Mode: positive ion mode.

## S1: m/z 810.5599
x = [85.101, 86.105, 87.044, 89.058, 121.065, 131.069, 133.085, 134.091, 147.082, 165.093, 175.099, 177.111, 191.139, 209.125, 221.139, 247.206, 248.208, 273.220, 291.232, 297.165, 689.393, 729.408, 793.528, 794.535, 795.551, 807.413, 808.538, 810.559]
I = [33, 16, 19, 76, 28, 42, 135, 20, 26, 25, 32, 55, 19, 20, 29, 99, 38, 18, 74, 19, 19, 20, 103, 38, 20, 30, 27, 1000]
label = ["C6H13+", "", "C4H7O2+", "C4H9O2+", "C8H9O+", "C6H11O3+", "C6H13O3+", "", "", "", "C11H13NO+•", "C8H17O4+", "", "", "C10H21O5+", "C17H27O+", "", "C19H29O+", "C19H31O2+", "C23H21+", "", "", "C41H77O14+ (NH3 lost)", "", "", "", "", "C41H80NO14+ (precursor)"]
Result: Best ion formula, uncertain: C41H80NO14+. Confidence 0.75. It comes off at 379 s.

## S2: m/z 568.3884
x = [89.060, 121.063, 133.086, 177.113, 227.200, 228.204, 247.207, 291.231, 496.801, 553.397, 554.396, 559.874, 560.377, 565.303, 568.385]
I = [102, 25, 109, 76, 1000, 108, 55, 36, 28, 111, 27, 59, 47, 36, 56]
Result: Small ions: 133.086 C6H13O3+, 89.060 C4H9O2+. It comes off at 375 s.

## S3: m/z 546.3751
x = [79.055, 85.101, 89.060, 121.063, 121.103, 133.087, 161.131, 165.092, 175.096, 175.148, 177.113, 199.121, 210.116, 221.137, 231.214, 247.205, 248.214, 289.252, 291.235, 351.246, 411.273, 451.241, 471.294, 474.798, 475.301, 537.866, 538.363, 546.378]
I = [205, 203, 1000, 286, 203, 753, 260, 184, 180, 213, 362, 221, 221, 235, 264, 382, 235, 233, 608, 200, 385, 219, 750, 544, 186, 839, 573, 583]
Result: Small ions: 161.131 C12H17+, 133.087 C6H13O3+, 89.060 C4H9O2+, 85.101 C6H13+. It comes off at 376 s.

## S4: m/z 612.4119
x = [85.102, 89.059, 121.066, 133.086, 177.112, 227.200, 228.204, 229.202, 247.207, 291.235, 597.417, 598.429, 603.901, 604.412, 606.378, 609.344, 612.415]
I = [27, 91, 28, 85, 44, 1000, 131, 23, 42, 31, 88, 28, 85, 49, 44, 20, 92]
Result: Small ions: 133.086 C6H13O3+, 89.059 C4H9O2+. It comes off at 375 s.

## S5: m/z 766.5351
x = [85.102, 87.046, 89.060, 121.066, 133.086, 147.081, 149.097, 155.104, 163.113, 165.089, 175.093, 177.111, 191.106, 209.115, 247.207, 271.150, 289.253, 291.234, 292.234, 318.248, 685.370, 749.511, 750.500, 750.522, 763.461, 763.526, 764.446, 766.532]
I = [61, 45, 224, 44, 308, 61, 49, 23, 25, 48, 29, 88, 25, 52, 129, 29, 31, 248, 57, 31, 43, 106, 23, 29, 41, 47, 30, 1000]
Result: Best ion formula, uncertain: C39H76NO13+. This scan alone may not settle the call. It comes off at 381 s.

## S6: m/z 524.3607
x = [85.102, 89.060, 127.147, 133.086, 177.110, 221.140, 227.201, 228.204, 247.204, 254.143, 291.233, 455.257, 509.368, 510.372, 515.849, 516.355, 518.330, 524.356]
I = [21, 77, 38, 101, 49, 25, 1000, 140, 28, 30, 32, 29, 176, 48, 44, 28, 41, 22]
label = ["", "", "", "", "", "", "C14H27O2+", "", "", "", "", "", "", "", "", "", "", "C29H50NO7+ (precursor)"]
Result: Best ion formula, uncertain: C29H50NO7+. This spectrum alone may not be enough to confirm it. Confidence 0.63. It comes off at 376 s.

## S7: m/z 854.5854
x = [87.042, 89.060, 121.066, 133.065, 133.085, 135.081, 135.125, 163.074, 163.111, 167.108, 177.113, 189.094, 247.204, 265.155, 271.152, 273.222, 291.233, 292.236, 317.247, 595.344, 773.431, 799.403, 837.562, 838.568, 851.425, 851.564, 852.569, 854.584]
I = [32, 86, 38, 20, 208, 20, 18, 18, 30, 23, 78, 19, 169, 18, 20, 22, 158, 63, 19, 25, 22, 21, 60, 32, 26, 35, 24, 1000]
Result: Best ion formula, uncertain: C43H84NO15+. This scan alone may not settle the call. It comes off at 378 s.

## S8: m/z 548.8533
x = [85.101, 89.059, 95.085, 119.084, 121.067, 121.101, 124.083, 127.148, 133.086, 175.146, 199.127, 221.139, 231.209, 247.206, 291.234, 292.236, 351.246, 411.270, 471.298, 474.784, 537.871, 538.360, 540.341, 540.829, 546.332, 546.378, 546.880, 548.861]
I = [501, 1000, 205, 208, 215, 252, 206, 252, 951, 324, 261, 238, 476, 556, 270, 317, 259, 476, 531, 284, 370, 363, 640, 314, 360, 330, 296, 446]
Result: Small ions: 127.148 C9H19+, 121.101 C9H13+, 95.085 C7H11+, 89.059 C4H9O2+, 85.101 C6H13+. It comes off at 377 s.

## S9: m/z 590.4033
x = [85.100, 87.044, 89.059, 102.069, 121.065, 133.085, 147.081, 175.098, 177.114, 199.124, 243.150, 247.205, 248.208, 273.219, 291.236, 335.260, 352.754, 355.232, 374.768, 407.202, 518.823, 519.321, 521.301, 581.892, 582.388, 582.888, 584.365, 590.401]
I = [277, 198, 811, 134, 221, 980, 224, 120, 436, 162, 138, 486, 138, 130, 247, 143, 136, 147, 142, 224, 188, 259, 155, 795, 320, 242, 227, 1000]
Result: Small ions: 89.059 C4H9O2+, 87.044 C4H7O2+, 85.100 C6H13+. It comes off at 375 s.

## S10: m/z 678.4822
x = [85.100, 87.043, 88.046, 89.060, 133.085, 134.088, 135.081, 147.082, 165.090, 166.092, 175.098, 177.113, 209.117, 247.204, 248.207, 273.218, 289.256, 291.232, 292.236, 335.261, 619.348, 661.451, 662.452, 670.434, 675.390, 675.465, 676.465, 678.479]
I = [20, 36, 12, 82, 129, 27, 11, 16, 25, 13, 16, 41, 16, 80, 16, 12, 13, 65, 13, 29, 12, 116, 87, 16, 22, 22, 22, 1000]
label = ["C6H13+", "C4H7O2+", "", "C4H9O2+", "C6H13O3+", "", "C9H11O+", "", "C10H13O2+", "", "C11H13NO+•", "C11H15NO+•", "C12H17O3+", "C17H27O+", "", "", "", "C19H31O2+", "", "C24H33N+•", "", "C35H65O11+ (NH3 lost)", "", "", "", "", "", "C35H68NO11+ (precursor)"]
Result: Best ion formula, uncertain: C35H68NO11+. Confidence 0.68. It comes off at 382 s.

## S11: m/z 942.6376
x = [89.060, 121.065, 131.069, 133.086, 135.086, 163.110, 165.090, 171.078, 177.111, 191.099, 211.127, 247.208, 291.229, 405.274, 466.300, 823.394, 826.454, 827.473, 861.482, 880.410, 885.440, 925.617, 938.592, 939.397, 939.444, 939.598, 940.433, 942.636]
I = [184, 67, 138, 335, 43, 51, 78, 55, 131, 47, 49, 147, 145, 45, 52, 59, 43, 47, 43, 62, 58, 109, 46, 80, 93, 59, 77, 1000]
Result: Small ions: 133.086 C6H13O3+, 121.065 C8H9O+, 89.060 C4H9O2+. It comes off at 378 s.

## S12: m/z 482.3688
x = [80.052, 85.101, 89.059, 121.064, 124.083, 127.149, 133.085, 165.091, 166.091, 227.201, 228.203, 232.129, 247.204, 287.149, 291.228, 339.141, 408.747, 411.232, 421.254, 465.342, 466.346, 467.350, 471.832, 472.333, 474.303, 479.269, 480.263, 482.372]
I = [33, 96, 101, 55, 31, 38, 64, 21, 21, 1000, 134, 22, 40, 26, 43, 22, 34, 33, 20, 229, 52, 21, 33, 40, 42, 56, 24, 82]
label = ["", "C6H13+", "C4H9O2+", "C8H9O+", "", "", "", "", "", "C14H27O2+", "", "", "", "", "", "", "", "", "", "C24H49O8+ (NH3 lost)", "", "", "", "", "", "", "", "C24H52NO8+ (precursor)"]
Result: Likely CCCCCCCCCCCC(=O)OCCOCCOCCOCCOCCOCCO or a close isomer (C24H48O8, [M+NH4]+). Class: Fatty Acyls. Confidence 0.74. It comes off at 377 s.
Candidates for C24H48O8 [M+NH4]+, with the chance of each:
  CCCCCCCCCCCC(=O)OCCOCCOCCOCCOCCOCCO (0.74)
  none of these (0.26)

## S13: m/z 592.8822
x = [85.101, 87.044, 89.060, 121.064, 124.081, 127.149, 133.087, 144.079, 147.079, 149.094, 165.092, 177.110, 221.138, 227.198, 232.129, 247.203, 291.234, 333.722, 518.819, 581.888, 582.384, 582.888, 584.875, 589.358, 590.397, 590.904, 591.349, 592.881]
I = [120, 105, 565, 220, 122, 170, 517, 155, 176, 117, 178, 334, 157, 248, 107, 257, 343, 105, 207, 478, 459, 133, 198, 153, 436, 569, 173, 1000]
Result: Small ions: 127.149 C9H19+, 89.060 C4H9O2+, 87.044 C4H7O2+, 85.101 C6H13+. It comes off at 376 s.

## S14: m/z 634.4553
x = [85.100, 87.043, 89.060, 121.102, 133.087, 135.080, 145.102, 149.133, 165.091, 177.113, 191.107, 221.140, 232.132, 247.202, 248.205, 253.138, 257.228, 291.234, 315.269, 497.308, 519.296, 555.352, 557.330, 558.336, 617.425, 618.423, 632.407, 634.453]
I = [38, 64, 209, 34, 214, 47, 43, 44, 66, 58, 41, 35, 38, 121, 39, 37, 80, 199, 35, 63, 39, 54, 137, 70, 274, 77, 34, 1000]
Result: Best ion formula, uncertain: C33H64NO10+. It comes off at 382 s.

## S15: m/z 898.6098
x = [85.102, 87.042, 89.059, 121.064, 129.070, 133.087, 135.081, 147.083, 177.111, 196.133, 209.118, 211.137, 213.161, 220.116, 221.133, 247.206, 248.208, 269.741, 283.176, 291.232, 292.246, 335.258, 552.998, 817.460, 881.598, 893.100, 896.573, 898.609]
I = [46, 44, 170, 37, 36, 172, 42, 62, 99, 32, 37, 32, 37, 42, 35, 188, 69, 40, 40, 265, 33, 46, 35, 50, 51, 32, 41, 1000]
label = ["C6H13+", "", "C4H9O2+", "C8H9O+", "C10H9+", "", "C9H11O+", "", "C8H17O4+", "C11H18NO2+", "C12H17O3+", "", "", "C9H18NO5+", "C17H17+", "C17H27O+", "", "", "C12H27O7+", "C19H31O2+", "", "C21H35O3+", "", "", "", "", "", "C45H88NO16+ (precursor)"]
Result: Best ion formula, uncertain: C45H88NO16+. Confidence 0.75. It comes off at 380 s.

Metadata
Sample origin: Homo sapiens
Acquired on: maXis
Study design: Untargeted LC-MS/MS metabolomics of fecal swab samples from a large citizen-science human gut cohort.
Run details: material: feces; extract: 90% ethanol, resuspended in 50% methanol
Title: AmericanGut3K dataset
Accession: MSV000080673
